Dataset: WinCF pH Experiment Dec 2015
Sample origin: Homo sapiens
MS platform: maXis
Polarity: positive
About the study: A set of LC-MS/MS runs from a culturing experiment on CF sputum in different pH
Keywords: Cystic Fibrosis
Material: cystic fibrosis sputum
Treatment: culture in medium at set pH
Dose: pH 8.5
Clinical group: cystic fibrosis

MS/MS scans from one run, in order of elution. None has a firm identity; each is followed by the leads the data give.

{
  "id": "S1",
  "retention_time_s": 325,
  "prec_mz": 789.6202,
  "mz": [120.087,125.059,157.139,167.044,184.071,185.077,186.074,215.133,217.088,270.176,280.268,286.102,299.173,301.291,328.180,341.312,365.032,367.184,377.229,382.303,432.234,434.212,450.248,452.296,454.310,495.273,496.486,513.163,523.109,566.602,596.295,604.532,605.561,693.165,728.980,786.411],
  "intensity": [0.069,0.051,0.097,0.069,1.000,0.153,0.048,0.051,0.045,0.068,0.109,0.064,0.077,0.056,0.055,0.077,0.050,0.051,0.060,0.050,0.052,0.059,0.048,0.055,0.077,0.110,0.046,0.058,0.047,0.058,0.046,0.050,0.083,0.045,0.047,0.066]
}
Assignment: Tentative composition C44H87NO8P+. The selected precursor is its M+1 isotope peak. Confidence 0.55.

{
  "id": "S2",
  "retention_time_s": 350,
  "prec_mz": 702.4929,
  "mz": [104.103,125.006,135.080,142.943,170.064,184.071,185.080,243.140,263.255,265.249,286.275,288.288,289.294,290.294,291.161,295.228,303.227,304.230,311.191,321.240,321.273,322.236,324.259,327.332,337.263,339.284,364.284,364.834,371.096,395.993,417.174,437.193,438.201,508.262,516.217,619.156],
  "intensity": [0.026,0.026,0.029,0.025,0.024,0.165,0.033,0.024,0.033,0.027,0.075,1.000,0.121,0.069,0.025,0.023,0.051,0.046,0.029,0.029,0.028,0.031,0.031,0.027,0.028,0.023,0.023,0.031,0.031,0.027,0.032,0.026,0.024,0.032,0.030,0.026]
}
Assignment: Tentative composition C41H68NO8+. This scan alone may not settle the call. Confidence 0.62.
Peaks:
- 288.288 C17H38NO2+
- 286.275 C17H36NO2+
- 184.071 C9H12O4+•

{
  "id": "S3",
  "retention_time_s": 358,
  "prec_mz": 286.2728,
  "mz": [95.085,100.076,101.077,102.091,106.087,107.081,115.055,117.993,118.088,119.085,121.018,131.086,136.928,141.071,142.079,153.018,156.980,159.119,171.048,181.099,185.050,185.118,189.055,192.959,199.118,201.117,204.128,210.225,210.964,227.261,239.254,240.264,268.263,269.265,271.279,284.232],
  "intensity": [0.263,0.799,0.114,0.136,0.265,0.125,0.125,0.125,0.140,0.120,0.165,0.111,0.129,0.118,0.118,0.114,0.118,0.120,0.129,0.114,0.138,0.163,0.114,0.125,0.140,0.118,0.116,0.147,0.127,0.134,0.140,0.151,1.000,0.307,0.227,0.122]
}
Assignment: Tentatively the lipid SPB 17:1;O2 (C17H35NO2, [M+H]+).

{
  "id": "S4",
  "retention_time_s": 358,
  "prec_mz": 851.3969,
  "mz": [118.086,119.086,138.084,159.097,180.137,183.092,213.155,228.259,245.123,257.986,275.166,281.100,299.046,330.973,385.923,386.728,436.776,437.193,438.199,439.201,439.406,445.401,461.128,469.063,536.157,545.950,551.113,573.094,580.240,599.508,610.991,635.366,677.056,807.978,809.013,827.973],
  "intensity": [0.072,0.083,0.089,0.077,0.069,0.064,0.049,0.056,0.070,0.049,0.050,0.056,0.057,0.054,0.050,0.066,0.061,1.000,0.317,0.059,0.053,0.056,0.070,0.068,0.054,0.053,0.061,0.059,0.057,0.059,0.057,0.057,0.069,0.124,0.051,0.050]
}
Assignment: Tentative composition C48H60NaO12+. This scan alone may not settle the call. Confidence 0.67.
Peaks:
- 119.086 C9H11+

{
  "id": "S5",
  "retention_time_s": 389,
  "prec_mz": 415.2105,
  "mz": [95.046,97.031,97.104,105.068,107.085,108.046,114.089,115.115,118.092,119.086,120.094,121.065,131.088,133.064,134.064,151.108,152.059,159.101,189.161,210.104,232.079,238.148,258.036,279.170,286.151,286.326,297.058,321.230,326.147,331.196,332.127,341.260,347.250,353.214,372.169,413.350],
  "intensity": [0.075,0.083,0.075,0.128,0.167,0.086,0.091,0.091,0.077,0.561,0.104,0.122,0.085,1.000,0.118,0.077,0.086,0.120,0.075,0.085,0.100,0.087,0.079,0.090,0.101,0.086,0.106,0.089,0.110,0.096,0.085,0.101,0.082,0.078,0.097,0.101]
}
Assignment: Tentative composition C24H31O6+. Confidence 0.59.
Candidates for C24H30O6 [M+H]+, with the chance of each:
- CCc1ccc(C2OC3COC(c4ccc(CC)cc4)OC3C(C(O)CO)O2)cc1 0.13
- Dimethyldibenzylidene sorbitol, Cc1ccc(C2OC3COC(c4ccc(C)c(C)c4)OC3C(C(O)CO)O2)cc1C 0.08
- other 0.79
Peaks:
- 159.101 C8H15O3+
- 133.064 C9H9O+
- 121.065 C8H9O+
- 119.086 C9H11+
- 107.085 C8H11+
- 105.068 C8H9+

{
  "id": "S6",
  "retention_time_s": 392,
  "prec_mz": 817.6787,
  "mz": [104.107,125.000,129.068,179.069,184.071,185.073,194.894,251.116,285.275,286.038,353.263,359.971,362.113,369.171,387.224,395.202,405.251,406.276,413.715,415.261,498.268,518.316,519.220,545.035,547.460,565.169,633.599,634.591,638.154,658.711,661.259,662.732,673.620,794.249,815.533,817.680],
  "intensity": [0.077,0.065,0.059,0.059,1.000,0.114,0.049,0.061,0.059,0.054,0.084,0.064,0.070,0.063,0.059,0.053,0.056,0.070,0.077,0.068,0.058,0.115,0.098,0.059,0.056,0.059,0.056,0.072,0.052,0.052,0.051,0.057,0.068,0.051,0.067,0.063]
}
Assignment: Tentative composition C46H94N2O7P+. This scan alone may not settle the call. Confidence 0.64.
Peaks:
- 817.680 precursor
- 633.599 C37H82N2O3P+
- 547.460 C30H64N2O4P+
- 184.071 C5H15NO4P+
- 179.069 C10H11O3+
- 125.000 C2H6O4P+
- 104.107 C5H14NO+

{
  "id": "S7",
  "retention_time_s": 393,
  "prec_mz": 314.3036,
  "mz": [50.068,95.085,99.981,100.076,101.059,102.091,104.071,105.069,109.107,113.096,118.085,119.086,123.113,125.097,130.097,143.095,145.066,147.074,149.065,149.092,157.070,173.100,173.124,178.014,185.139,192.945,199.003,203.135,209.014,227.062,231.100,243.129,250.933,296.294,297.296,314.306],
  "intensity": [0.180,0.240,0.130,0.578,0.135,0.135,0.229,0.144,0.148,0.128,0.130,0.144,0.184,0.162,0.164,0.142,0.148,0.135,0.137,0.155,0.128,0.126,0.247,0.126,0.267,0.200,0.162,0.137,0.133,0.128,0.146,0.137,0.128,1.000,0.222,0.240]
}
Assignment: The ion is C19H40NO2+. Much of the strong signal is not assigned to this ion.

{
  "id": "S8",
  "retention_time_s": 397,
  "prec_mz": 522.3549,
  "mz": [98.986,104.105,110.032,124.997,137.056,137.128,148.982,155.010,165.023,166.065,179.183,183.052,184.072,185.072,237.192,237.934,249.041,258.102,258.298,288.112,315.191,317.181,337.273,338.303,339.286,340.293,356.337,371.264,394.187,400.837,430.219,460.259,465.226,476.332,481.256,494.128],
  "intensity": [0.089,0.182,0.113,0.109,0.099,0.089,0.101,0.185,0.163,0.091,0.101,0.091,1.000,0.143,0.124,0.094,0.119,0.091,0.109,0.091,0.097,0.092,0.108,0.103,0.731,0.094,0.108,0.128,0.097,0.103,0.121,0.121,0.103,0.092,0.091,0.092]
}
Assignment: Tentative composition C26H53NO7P+. Class: Glycerophospholipids. Confidence 0.52.
Peaks:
- 339.286 C21H39O3+
- 338.303 C21H40NO2+
- 337.273 C21H37O3+
- 315.191 C13H32O6P+
- 184.072 C5H15NO4P+
- 166.065 C12H8N+
- 155.010 C3H8O5P+

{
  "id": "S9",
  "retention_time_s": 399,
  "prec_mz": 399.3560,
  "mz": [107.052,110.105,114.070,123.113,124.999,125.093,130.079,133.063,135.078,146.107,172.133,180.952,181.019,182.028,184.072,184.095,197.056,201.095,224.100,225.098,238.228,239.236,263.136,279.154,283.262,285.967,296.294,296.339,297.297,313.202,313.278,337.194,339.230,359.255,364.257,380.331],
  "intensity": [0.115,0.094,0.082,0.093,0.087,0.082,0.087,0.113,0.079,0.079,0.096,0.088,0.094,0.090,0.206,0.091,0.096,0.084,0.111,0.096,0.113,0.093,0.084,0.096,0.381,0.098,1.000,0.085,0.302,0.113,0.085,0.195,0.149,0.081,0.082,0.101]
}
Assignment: Likely formula C23H46N2O3 ([M+H]+, ion C23H47N2O3+). Class: Carboxylic acids and derivatives. Confidence 0.76.
Candidates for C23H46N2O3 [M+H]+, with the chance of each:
- pendecamaine, CCCCCCCCCCCCCCCC(=O)NCCC[N+](C)(C)CC(=O)[O-] 0.49
- other 0.51
Peaks:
- 296.294 C19H38NO+
- 283.262 C18H35O2+
- 239.236 C16H31O+
- 184.095 C9H14NO3+
- 172.133 C9H18NO2+
- 133.063 C9H9O+

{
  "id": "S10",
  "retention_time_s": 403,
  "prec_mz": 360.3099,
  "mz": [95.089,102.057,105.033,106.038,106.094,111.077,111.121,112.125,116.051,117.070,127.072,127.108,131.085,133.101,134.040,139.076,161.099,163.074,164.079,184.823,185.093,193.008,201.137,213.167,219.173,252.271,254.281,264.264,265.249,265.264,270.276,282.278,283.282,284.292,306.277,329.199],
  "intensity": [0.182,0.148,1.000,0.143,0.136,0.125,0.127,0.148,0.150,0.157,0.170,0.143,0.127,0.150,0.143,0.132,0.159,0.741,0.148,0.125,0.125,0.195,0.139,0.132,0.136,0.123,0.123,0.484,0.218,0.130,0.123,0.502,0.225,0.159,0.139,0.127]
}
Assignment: Tentative composition C20H42NO4+. Another ion of the same compound would help confirm this.

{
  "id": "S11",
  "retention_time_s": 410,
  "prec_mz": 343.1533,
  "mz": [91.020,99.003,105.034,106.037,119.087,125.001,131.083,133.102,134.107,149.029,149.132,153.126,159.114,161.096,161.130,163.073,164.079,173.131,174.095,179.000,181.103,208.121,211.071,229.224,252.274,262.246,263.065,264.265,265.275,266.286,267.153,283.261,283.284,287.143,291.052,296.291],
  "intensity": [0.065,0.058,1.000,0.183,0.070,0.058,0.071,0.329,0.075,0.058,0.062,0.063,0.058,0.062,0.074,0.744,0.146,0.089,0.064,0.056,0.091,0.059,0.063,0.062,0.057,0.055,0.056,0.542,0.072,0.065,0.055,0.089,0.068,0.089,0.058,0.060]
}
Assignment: The ion is C20H23O5+. This scan alone may not settle the call. Much of the strong signal is not assigned to this ion.

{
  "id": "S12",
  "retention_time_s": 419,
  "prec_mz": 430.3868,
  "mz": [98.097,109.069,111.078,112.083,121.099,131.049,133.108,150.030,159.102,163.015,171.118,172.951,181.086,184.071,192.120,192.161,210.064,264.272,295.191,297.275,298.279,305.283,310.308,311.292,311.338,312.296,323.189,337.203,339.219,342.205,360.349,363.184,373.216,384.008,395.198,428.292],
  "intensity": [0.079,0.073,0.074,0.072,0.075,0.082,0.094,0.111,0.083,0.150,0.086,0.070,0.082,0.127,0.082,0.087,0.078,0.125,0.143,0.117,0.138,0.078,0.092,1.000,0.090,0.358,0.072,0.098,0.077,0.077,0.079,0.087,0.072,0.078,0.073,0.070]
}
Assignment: Tentative composition C25H52NO4+.

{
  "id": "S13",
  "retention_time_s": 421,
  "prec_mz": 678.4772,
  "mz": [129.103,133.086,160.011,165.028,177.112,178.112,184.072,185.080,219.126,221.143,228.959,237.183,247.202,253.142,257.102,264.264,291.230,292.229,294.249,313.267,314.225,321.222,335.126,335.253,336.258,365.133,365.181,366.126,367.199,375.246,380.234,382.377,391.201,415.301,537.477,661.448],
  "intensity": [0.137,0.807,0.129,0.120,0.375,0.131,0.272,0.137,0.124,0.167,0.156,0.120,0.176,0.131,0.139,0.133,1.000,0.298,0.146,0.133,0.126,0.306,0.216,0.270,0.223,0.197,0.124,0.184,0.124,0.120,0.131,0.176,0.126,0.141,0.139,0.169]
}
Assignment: Likely formula C35H64O11 ([M+NH4]+, ion C35H68NO11+). Confidence 0.75.
Candidates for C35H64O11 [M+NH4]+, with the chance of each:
- CCCCCCCCCc1ccc(OCCOCCOCCOCCOCCOCCOCCOCCOCCOCCO)cc1 0.38
- CCCCCCCCCc1ccccc1OCCOCCOCCOCCOCCOCCOCCOCCOCCOCCO 0.08
- other 0.54
Peaks:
- 661.448 C35H65O11+ (loss of NH3)
- 415.301 C23H43O6+
- 367.199 C19H29NO6+•
- 321.222 C23H29O+
- 314.225 C21H30O2+•
- 291.230 C19H31O2+
- 257.102 C12H17O6+
- 253.142 C14H21O4+
- 237.183 C15H25O2+
- 219.126 C13H17NO2+•
- 185.080 C9H13O4+
- 184.072 C9H12O4+•
- 177.112 C8H17O4+
- 133.086 C6H13O3+

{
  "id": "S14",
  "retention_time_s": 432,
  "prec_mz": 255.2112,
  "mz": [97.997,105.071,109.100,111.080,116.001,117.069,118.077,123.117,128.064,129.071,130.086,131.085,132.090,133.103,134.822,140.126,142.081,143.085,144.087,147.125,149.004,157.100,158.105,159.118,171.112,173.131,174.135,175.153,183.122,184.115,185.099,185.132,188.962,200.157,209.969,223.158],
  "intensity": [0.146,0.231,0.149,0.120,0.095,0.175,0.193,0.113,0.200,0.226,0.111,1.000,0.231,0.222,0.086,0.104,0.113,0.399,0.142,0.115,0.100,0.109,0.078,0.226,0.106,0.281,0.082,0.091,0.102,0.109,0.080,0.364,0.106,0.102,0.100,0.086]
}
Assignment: Tentative composition C19H27+. This scan alone may not settle the call.

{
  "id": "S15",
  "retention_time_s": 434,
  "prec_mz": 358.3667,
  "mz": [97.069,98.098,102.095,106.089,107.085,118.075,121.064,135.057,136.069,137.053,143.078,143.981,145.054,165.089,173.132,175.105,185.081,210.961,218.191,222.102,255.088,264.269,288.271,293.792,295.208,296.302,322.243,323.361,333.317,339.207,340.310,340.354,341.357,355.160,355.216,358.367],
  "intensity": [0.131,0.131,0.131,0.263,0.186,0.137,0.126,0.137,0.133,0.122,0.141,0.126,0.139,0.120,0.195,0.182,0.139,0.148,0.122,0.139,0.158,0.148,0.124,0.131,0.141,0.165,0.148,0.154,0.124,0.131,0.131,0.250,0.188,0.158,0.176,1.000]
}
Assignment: Tentative composition C22H48NO2+. Much of the strong signal is not assigned to this ion.

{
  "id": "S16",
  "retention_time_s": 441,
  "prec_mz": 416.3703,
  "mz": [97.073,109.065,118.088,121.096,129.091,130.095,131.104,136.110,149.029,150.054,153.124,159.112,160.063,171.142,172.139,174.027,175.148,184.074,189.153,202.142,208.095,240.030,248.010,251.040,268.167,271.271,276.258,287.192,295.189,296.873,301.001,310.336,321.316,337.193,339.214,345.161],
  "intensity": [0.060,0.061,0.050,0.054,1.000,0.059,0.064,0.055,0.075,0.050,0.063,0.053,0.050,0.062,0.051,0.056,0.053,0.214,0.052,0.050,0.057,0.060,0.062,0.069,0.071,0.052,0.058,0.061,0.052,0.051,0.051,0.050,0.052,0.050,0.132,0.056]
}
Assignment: Tentative composition C24H50NO4+. Class: Fatty Acyls. Confidence 0.73.
Candidates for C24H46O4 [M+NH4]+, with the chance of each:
- Dilauroyl peroxide, CCCCCCCCCCCC(=O)OOC(=O)CCCCCCCCCCC 0.24
- other 0.76
Peaks:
- 321.316 C22H41O+ (loss of C2H9NO3)
- 202.142 C10H20NO3+
- 175.148 C13H19+
- 129.091 C7H13O2+
- 109.065 C7H9O+
